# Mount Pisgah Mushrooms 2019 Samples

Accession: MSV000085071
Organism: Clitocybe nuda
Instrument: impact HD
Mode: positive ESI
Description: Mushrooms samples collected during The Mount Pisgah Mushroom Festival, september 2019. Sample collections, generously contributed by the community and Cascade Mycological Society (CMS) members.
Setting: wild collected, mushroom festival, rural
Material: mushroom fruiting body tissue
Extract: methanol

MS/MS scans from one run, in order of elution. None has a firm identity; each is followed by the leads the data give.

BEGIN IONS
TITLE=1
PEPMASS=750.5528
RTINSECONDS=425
496.3188 8
655.4963 11 C41H67O6+ (loss of H10NNaO3)
656.4974 6
750.5521 999 precursor
END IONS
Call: Ion C41H77NNaO9+, likely [M+Na]+ of C41H77NO9; structure open. This scan alone may not settle the call.

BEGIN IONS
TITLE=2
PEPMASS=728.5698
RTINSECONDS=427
259.2266 154 C15H31O3+
272.2440 187
276.2544 999 C15H34NO3+
277.2573 231
294.2664 109
368.3066 143 C26H40O+•
530.4903 261
531.4932 110
548.5010 157 C35H66NO3+
710.5580 78 C41H76NO8+ (loss of H2O)
END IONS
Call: Likely the lipid HexCer 35:2;O3 (C41H77NO9, [M+H]+). This scan alone may not settle the call.

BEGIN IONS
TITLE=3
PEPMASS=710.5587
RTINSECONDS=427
259.2269 143 C15H31O3+
272.2437 147
276.2544 999 C15H34NO3+
277.2021 256 C14H29O5+
277.2574 243
472.3577 97
530.4910 247
532.5029 100 C39H64+•
613.4825 382 C39H65O5+ (loss of C2H11NO3)
614.4871 142
END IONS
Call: Likely the lipid HexCer 35:3;O2 (C41H75NO8, [M+H]+). This scan alone may not settle the call.

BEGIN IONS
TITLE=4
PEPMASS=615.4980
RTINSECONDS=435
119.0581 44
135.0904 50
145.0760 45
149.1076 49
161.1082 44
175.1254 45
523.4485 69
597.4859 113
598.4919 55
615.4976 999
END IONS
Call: Neutral losses: H2O to 597.4859. By mass alone: 149.1076 C9H13N2+, 145.0760 C9H9N2+.

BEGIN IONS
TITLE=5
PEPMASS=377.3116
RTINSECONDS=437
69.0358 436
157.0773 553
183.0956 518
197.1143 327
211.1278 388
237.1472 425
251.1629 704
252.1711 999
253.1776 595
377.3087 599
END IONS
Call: Unknown.

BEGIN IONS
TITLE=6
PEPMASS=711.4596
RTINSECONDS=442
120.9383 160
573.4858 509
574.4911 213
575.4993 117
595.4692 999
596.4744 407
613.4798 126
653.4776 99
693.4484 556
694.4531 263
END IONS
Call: Neutral losses: H2O to 693.4484, H3PO4 to 613.4798.

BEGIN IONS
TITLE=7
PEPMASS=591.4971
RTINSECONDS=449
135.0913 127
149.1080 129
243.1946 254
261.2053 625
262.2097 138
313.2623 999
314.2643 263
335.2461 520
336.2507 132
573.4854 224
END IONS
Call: Neutral losses: H2O to 573.4854. By mass alone: 135.0913 C8H11N2+.

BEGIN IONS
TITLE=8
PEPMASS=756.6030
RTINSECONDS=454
184.0523 411 C12H8O2+•
259.2270 165 C15H31O3+
276.2548 999 C15H34NO3+
277.2578 205
294.2665 121
300.2780 181
396.3388 137 C28H44O+•
558.5226 258 C37H68NO2+
559.5263 108
576.5342 155 C37H70NO3+
END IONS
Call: Likely the lipid HexCer 37:2;O3 (C43H81NO9, [M+H]+). This scan alone may not settle the call.

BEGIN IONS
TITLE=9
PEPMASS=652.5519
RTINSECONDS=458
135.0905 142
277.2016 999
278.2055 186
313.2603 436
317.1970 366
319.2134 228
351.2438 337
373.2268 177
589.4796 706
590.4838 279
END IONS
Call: Not annotated.

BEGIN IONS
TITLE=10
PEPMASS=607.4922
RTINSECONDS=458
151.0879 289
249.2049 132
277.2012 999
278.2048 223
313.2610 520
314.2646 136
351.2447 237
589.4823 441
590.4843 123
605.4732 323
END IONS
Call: Neutral losses: H2O to 589.4823.

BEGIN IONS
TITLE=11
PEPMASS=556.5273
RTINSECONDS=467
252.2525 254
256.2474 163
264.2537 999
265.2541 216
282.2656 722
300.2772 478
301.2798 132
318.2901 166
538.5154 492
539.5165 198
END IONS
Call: Neutral losses: H2O to 538.5154.

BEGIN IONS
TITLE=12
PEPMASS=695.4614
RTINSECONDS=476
120.9383 139
339.2790 200
575.5024 502 C35H68NaO4+
576.5039 295
597.4839 999 C37H66NaO4+ (loss of H3PO4)
598.4930 213 C37H67NaO4+•
599.5037 119 C37H68NaO4+ (loss of HO4P)
637.4842 164
692.5495 192
695.4643 361 precursor
END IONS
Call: Likely the lipid PA 34:2 (C37H69O8P, [M+Na]+).

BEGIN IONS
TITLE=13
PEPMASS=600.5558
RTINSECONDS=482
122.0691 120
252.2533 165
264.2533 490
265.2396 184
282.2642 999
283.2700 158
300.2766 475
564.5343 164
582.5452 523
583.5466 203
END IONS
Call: Neutral losses: H2O to 582.5452, 2 H2O to 564.5343.

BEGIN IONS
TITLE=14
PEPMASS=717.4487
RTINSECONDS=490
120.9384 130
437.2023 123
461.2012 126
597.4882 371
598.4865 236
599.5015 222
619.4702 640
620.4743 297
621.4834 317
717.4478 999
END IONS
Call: Likely the lipid PA 36:5 (C39H67O8P, [M+Na]+).

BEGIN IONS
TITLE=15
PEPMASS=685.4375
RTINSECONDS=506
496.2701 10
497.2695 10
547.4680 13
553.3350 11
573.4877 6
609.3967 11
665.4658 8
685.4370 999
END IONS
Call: Tentative composition C42H63NaO4P+. This ion alone may not settle the call.

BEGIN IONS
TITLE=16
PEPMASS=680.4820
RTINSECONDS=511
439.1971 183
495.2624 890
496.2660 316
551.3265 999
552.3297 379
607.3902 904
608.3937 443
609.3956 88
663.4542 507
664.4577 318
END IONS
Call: [M+NH4]+ of C42H63O4P, probably Tris(2,4-di-tert-butylphenyl)phosphate, CC(C)(C)c1ccc(OP(=O)(Oc2ccc(C(C)(C)C)cc2C(C)(C)C)Oc2ccc(C(C)(C)C)cc2C(C)(C)C)c(C(C)(C)C)c1.

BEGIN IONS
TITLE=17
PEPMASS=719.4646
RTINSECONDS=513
120.9387 260
551.3250 104
599.5020 695 C37H68NaO4+
600.5056 331
601.5094 103
607.3911 100
621.4839 999 C39H66NaO4+ (loss of H3PO4)
622.4872 487
623.4922 115
719.4648 434 precursor
END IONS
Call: A weak lead: PA 36:4, C39H69O8P, [M+Na]+.

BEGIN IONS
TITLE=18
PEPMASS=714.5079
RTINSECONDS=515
95.0553 53
120.9387 128
263.2221 135 C14H31O4+
337.2643 56
457.2259 52
599.5023 999
600.5057 273
621.4841 756 C34H70O7P+ (loss of C5H3NO)
622.4915 56
711.5948 65
END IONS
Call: Tentative composition C39H73NO8P+. This ion alone may not settle the call.

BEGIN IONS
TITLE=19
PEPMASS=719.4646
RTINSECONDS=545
120.9385 280
263.2223 97 C14H31O4+
439.2149 75
599.5029 633 C37H68NaO4+
600.5056 298
601.5103 121
621.4855 999 C39H66NaO4+ (loss of H3PO4)
622.4887 527
623.4921 125
719.4645 461 precursor
END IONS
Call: A weak lead: PA 36:4, C39H69O8P, [M+Na]+.

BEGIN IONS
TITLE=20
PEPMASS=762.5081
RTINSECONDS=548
120.9391 346
163.9853 999
184.0526 394
599.5041 394
600.5090 204
621.4856 867
622.4888 365
719.4654 451 C39H69NaO8P+ (loss of C2H5N)
720.4667 194
762.5073 688 precursor
END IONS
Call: Likely the lipid PE 36:4 (C41H74NO8P, [M+Na]+). This ion alone may not settle the call.

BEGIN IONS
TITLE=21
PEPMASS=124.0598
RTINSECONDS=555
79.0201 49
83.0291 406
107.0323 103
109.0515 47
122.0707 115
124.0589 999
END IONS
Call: Tentative composition C2H7N5Na+. This scan alone may not settle the call.

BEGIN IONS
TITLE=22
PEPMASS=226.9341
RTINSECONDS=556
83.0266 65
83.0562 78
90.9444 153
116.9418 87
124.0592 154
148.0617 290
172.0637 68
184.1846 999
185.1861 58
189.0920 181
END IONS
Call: Likely inorganic or metal-containing ion. This scan alone may not settle the call.

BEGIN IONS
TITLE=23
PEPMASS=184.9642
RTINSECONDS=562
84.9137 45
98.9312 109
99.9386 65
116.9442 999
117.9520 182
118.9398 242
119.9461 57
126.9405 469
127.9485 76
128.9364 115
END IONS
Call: Likely inorganic or metal-containing ion.

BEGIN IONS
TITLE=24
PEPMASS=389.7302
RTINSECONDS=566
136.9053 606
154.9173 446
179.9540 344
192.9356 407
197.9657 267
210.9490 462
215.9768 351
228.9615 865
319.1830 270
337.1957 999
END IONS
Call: Likely inorganic or metal-containing ion.

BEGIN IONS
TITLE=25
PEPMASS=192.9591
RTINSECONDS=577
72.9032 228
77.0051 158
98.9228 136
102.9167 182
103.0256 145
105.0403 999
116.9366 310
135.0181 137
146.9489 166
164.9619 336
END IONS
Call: Likely inorganic or metal-containing ion.
